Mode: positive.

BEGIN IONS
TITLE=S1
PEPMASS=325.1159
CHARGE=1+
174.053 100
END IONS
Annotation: Likely Acetaminophen, CC(=O)Nc1ccc(O)cc1 (C8H9NO2, [2M+Na]+). This ion alone may not settle the call. RT 4.0 min. Energy setting: 32.
Fragment ions: m/z 174.053 C8H9NNaO2+

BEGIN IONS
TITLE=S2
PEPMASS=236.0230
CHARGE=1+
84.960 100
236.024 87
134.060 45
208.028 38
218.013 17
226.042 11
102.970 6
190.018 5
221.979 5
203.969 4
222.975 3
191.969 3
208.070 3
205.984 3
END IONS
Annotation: Neutral losses: H2O to 218.013, CO to 208.028. Formula: undetermined. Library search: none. RT 4.0 min. Energy setting: 32.

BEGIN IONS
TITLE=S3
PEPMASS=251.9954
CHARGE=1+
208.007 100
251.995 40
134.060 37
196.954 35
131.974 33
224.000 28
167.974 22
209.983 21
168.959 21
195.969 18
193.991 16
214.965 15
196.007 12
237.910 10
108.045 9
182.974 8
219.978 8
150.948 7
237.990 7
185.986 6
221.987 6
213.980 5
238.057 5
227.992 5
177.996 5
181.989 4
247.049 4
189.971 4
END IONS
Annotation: Neutral losses: CO to 224.000, CO2 to 208.007. Formula: undetermined. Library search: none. RT 4.0 min. Energy setting: 32.

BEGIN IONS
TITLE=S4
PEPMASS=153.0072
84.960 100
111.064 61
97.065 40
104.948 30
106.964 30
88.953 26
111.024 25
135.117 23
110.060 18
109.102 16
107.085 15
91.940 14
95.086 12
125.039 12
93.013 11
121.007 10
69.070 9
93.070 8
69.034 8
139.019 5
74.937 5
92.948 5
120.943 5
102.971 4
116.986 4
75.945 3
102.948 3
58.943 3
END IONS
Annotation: Formula: undetermined. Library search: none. The spectrum may be mixed. RT 4.0 min. Energy setting: 32.

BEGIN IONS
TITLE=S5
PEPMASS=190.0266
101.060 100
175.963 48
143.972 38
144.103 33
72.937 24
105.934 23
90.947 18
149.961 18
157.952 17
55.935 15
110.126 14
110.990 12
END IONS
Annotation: Likely inorganic or metal-containing ion. RT 4.0 min. Energy setting: 32.

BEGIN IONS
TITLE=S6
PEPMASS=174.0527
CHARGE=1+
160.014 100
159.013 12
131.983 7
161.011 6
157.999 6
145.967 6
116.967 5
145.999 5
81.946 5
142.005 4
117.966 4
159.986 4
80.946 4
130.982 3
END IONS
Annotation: Best ion formula, uncertain: C8H9NNaO2+. This ion alone may not settle the call. Much of the strong signal is not assigned to this ion. The spectrum may be mixed. RT 4.1 min. Energy setting: 32.

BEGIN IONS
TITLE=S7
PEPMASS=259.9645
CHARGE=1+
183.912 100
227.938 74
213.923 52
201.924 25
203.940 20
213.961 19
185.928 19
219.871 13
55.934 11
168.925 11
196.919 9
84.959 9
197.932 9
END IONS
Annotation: Likely inorganic or metal-containing ion. RT 4.1 min. Energy setting: 32.

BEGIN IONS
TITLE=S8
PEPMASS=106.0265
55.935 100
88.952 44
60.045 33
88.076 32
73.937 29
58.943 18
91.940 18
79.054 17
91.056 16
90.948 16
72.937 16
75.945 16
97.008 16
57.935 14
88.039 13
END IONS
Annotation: Formula: undetermined. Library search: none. The spectrum may be mixed. RT 4.1 min. Energy setting: 32.

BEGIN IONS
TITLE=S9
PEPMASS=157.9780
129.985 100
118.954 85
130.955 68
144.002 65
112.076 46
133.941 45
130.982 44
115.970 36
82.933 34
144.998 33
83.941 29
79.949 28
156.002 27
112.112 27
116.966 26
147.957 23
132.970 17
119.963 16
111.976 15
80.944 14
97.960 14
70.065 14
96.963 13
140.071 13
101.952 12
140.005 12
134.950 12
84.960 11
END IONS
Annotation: Likely inorganic or metal-containing ion. The spectrum may be mixed. RT 4.1 min. Energy setting: 32.

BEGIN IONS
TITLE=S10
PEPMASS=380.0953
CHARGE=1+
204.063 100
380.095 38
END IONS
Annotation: Best ion formula, uncertain: C15H19NNaO9+. A better scan would help confirm this. RT 4.1 min. Energy setting: 32.
Fragment ions: m/z 380.095 C15H19NNaO9+ precursor | m/z 204.063 C9H11NNaO3+
Chance of each structure for C15H19NO9 [M+Na]+: COc1cc(NC(C)=O)ccc1OC1OC(C(=O)O)C(O)C(O)C1O: 8% | 2-methoxyacetaminophen glucuronide, COc1cc(OC2OC(C(=O)O)C(O)C(O)C2O)ccc1NC(C)=O: 3% | CC(=O)Nc1cc(O)c(C)cc1OC1OC(C(=O)O)C(O)C(O)C1O: 3% | something else: 86%

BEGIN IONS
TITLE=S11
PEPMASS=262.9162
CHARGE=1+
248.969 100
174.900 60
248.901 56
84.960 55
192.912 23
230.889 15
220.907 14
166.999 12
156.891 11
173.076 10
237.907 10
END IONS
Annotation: Likely inorganic or metal-containing ion. RT 4.1 min. Energy setting: 32.

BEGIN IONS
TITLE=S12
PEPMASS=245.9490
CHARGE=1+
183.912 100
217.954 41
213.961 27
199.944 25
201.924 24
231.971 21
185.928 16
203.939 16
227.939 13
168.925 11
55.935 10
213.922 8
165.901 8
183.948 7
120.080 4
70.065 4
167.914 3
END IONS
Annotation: Likely inorganic or metal-containing ion. The spectrum may be mixed. RT 4.1 min. Energy setting: 32.

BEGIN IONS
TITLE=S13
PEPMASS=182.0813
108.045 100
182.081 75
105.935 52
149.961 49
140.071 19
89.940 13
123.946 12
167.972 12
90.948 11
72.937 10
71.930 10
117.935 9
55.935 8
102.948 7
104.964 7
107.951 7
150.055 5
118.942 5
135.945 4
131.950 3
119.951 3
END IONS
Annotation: [M+H]+ of C9H11NO3; a weak lead is N-(4-hydroxy-3-methoxyphenyl)acetamide, COc1cc(NC(C)=O)ccc1O or something close to it. The spectrum may be mixed. RT 4.1 min. Energy setting: 32.

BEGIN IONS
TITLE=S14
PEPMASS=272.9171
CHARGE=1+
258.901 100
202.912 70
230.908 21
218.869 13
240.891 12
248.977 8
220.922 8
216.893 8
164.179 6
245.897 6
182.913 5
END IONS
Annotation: Likely inorganic or metal-containing ion. RT 4.1 min. Energy setting: 32.

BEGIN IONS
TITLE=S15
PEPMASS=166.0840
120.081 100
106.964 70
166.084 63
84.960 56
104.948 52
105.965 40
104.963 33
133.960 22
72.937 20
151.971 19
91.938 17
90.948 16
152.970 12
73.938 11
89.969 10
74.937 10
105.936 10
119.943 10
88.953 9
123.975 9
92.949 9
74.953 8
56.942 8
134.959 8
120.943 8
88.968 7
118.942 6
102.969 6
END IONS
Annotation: Best ion formula, uncertain: C7H13NNaO2+. This ion alone may not settle the call. Much of the strong signal is not assigned to this ion. The spectrum may be mixed. RT 4.1 min. Energy setting: 32.

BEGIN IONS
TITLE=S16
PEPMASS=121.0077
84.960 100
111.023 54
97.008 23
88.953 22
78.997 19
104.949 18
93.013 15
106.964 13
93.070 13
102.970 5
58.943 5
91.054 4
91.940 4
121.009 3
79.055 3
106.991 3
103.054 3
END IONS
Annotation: Probably not a sample metabolite as such: calcium adduct ion, CaC4H5N2+. A better scan would help confirm this. The spectrum may be mixed. RT 4.1 min. Energy setting: 32.

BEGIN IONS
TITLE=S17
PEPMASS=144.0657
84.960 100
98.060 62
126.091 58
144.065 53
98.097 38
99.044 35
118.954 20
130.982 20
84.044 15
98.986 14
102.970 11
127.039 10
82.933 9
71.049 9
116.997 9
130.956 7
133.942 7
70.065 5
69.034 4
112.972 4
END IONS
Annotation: Best ion formula, uncertain: C6H10NO3+. This ion alone may not settle the call. Much of the strong signal is not assigned to this ion. The spectrum may be mixed. RT 4.1 min. Energy setting: 32.

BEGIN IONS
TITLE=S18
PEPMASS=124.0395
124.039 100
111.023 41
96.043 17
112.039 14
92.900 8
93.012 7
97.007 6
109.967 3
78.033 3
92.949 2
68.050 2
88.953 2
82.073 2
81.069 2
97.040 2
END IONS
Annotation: Best ion formula, uncertain: C6H6NO2+. The call may need more than this one scan. The spectrum may be mixed. RT 4.1 min. Energy setting: 32.

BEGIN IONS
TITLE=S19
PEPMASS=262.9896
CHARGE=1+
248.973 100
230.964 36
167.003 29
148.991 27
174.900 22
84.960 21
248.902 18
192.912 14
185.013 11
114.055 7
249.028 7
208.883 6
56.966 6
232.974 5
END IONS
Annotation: Likely inorganic or metal-containing ion. RT 4.1 min. Energy setting: 32.

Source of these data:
Sample origin: Homo sapiens
MS platform: Thermo Q Exactive HF-X Orbitrap
Study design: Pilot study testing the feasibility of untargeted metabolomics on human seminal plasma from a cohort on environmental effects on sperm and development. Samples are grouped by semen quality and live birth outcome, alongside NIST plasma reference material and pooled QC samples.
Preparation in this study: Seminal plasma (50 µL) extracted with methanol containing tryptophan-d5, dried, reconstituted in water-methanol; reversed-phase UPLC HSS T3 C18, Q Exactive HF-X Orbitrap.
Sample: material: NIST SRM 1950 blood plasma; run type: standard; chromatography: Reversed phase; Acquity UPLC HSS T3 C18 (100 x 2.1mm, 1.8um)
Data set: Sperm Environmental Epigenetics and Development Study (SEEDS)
